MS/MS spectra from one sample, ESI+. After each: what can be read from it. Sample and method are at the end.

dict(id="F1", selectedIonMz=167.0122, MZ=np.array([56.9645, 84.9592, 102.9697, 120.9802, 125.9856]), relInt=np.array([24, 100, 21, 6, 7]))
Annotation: Reads as inorganic or metal-containing ion. Estimated probability 0.80. Retention time: 11.2 min. CE 35.

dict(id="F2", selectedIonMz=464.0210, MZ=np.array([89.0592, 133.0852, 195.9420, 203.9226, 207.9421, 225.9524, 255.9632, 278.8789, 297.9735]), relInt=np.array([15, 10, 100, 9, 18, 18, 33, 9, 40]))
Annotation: Reads as inorganic or metal-containing ion. Estimated probability 0.80. Retention time: 11.2 min. CE 35.

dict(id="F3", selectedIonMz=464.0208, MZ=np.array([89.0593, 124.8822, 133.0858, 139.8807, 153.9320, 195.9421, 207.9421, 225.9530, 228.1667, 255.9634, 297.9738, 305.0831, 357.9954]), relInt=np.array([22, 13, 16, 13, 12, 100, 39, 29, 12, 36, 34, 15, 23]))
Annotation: Reads as inorganic or metal-containing ion. Estimated probability 0.80. Retention time: 11.1 min. CE 35.

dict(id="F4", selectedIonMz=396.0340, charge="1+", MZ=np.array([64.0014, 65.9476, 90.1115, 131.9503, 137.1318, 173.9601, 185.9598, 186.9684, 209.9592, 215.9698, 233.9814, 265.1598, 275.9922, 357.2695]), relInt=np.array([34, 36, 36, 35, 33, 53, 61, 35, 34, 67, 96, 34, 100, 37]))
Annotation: Reads as inorganic or metal-containing ion. A better scan would help confirm this. Estimated probability 0.78. Retention time: 11.2 min. CE 35.

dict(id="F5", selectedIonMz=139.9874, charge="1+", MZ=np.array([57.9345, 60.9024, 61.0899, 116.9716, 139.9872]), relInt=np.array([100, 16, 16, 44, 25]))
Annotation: Reads as inorganic or metal-containing ion. Estimated probability 0.80. Retention time: 11.3 min. CE 35.

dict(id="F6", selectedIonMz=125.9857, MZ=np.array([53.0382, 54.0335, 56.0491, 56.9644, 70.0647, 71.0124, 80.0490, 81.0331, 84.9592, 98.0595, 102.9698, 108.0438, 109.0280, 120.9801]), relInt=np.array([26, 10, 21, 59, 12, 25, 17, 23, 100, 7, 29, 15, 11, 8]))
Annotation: Reads as calcium adduct ion (CaC3H4NO2+). Estimated probability 0.65. The spectrum may be mixed. Retention time: 11.1 min. CE 35.

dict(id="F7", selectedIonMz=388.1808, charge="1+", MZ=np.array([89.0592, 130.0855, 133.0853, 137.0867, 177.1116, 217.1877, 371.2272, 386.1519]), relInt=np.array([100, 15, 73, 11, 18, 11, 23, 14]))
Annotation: Formula candidates: C14H30NO11+, score 0.29. Retention time: 11.2 min. CE 35.

dict(id="F8", selectedIonMz=259.1869, MZ=np.array([65.0197, 86.0281, 89.9606, 101.0701, 114.1019, 195.0018, 242.1602, 259.1864]), relInt=np.array([17, 17, 19, 24, 71, 22, 34, 100]), ion=["", "", "", "C4H9N2O+", "C5H12N3+", "", "C10H20N5O2+ (NH3 lost)", "C10H23N6O2+ precursor"])
Annotation: C10H23N6O2+; most likely C10H22N6O2 as [M+H]+. No structure assigned. A better scan would help confirm this. Estimated probability 0.92. Retention time: 11.1 min. CE 35.

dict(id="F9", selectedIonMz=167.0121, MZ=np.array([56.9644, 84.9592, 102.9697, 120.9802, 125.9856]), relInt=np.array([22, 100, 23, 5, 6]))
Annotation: Reads as calcium adduct ion (CaC5H7N2O2+). Estimated probability 0.89. Retention time: 11.3 min. CE 35.

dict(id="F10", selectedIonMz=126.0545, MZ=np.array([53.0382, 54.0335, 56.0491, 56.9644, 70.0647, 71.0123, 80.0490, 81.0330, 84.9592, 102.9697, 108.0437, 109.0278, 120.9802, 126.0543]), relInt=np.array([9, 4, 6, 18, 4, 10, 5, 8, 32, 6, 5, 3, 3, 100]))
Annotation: C6H8NO2+; most likely C6H7NO2 as [M+H]+. No structure assigned. Retention time: 11.1 min. CE 35.

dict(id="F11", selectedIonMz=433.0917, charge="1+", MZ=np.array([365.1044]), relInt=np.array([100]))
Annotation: Formula candidates: C19H22NaO8S+, score 0.19. Retention time: 11.1 min. CE 35.

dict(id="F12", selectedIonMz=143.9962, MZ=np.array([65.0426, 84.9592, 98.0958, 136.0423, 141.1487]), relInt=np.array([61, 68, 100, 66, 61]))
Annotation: Reads as inorganic or metal-containing ion. A better scan would help confirm this. Estimated probability 0.78. Retention time: 11.3 min. CE 35.

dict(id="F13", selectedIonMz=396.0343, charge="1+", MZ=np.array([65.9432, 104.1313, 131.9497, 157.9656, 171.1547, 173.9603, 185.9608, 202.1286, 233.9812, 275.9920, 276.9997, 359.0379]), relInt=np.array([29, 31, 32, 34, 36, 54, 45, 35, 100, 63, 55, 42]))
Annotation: Reads as inorganic or metal-containing ion. A better scan would help confirm this. Estimated probability 0.78. Retention time: 11.2 min. CE 35.

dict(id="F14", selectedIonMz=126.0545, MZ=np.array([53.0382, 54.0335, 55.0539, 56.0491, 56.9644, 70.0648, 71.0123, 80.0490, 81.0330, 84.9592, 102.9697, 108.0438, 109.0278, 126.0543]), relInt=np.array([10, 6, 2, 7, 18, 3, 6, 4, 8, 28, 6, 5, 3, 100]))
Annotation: C6H8NO2+; most likely C6H7NO2 as [M+H]+. No structure assigned. Retention time: 11.2 min. CE 35.

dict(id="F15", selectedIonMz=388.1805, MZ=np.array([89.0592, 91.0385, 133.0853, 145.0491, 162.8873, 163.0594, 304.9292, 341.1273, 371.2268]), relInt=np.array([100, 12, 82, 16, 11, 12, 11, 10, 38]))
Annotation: No confident match or formula. Retention time: 11.1 min. CE 35.

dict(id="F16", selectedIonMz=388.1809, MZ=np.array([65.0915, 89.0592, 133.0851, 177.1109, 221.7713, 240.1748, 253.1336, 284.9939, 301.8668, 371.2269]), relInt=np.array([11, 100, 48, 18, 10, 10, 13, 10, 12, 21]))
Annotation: No confident match or formula. The spectrum may be mixed. Retention time: 11.2 min. CE 35.

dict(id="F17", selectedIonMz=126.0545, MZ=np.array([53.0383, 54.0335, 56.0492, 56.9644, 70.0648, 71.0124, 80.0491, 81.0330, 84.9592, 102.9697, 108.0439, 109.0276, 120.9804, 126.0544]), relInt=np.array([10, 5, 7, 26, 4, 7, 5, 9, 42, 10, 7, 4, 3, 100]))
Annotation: C6H8NO2+; most likely C6H7NO2 as [M+H]+. No structure assigned. Retention time: 11.3 min. CE 35.

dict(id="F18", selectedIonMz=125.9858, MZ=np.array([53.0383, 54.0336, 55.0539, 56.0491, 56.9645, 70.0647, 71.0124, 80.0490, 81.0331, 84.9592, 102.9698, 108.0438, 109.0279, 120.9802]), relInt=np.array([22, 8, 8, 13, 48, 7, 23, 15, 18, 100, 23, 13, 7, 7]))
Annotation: Reads as calcium adduct ion (CaC3H4NO2+). Estimated probability 0.65. The spectrum may be mixed. Retention time: 11.2 min. CE 35.

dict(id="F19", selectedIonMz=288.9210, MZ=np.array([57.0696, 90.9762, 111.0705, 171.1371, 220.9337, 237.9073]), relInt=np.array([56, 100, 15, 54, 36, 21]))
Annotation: Not annotated. Retention time: 11.3 min. CE 35.

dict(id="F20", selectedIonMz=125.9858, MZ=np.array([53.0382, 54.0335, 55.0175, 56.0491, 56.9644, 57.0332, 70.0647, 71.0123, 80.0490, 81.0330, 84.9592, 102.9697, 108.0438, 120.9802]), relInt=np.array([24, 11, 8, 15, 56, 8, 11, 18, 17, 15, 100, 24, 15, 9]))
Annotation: Reads as calcium adduct ion (CaC3H4NO2+). Estimated probability 0.65. The spectrum may be mixed. Retention time: 11.1 min. CE 35.

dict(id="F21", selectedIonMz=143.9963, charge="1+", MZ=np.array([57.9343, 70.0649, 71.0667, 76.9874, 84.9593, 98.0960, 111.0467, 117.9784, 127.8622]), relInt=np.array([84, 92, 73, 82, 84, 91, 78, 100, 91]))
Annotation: Reads as inorganic or metal-containing ion. A better scan would help confirm this. Estimated probability 0.78. Retention time: 11.2 min. CE 35.

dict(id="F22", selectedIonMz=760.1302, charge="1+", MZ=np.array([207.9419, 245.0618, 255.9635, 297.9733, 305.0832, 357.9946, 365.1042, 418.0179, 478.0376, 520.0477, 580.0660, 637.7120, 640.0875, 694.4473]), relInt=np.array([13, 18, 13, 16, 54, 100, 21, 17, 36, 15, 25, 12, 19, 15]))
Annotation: Mass differences fit C6H12O6 to 580.0660. Retention time: 11.1 min. CE 35.

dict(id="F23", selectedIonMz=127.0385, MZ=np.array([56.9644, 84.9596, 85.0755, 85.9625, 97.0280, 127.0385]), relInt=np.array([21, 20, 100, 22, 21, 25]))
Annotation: Ion formula C6H7O3+; adduct and structure open. A better scan would help confirm this. Retention time: 11.2 min. CE 35.

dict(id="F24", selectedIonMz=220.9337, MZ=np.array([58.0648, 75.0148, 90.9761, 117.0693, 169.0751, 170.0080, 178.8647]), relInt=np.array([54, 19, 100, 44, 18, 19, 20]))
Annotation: Unassigned. Retention time: 11.3 min. CE 35.

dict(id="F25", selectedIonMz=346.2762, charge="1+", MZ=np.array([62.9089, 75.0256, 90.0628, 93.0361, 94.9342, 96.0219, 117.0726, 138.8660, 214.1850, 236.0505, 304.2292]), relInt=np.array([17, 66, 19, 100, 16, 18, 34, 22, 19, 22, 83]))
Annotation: Formula candidates: C19H40NO2S+, score 0.20. Mass differences fit C3H6 to 304.2292. Retention time: 11.3 min. CE 35.

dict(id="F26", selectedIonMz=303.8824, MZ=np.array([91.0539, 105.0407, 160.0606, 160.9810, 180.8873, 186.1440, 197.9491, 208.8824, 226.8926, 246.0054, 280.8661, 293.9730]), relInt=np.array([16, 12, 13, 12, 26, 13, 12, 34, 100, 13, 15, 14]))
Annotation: Reads as inorganic or metal-containing ion. Estimated probability 0.80. The spectrum may be mixed. Retention time: 11.3 min. CE 35.

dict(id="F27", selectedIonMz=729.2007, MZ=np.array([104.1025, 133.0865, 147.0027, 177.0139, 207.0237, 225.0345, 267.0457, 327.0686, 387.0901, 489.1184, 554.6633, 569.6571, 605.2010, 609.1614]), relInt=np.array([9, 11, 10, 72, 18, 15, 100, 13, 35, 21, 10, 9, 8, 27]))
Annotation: No annotation. Retention time: 11.2 min. CE 35.

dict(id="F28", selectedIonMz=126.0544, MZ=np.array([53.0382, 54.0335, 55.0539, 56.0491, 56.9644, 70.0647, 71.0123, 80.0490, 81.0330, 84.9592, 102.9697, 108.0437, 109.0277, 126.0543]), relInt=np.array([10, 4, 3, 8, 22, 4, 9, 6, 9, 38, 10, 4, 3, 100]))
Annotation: C6H8NO2+; most likely C6H7NO2 as [M+H]+. No structure assigned. Retention time: 11.2 min. CE 35.

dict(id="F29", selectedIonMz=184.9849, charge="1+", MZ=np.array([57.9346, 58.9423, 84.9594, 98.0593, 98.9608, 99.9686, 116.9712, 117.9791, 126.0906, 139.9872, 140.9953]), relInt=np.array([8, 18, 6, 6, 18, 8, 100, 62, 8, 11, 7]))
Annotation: Reads as inorganic or metal-containing ion. Estimated probability 0.80. Retention time: 11.3 min. CE 35.

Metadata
Species: Homo sapiens
Mass spectrometer: Obitrap ID-X Tribrid
Study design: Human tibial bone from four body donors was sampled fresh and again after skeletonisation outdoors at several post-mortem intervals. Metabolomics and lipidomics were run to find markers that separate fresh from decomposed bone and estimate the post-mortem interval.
Material: tibial bone
Method: HILIC, positive ESI, metabolomics
Decomposition stage: Fresh
Clinical group: deceased body donor
Time: 2-10 days (fresh, pre-placement)
Study: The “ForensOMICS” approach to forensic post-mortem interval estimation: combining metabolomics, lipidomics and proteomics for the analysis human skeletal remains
